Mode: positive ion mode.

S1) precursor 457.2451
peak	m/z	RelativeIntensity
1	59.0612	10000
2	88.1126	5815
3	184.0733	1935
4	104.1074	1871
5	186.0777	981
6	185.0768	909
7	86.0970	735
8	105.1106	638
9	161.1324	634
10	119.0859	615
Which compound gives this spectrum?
Ranked ion formulas (unconfirmed): C22H38N2O6P+ (score 0.22, explains 85%). By mass alone: 119.0859 C9H11+, 104.1074 C5H14NO+, 88.1126 C5H14N+, 86.0970 C5H12N+, 59.0612 C2H7N2+. Observed at 1.0 min.

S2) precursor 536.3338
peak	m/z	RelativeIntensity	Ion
1	184.0733	10000
2	104.1074	7749	C5H14NO+
3	536.3370	3877	C26H51NO8P+ precursor
4	59.0612	3428
5	86.0970	3145	C5H12N+
6	74.0971	1591	C4H12N+
7	125.0001	1250	C2H6O4P+
8	60.0816	808	C3H10N+
9	518.3254	762	C26H49NO7P+ (loss of H2O)
10	88.1128	755	C5H14N+
What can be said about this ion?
A weak lead: LPC 18:2;O, C26H50NO8P, [M+H]+. This scan alone may not settle the call. Observed at 1.0 min.

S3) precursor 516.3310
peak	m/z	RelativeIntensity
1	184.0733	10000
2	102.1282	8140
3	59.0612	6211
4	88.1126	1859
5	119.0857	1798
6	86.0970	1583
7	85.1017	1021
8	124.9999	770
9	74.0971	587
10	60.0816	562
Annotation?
By mass alone: 119.0857 C9H11+, 102.1282 C6H16N+, 88.1126 C5H14N+, 86.0970 C5H12N+, 85.1017 C6H13+, 74.0971 C4H12N+, 60.0816 C3H10N+, 59.0612 C2H7N2+. Observed at 1.0 min.

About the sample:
Organism: Homo sapiens
This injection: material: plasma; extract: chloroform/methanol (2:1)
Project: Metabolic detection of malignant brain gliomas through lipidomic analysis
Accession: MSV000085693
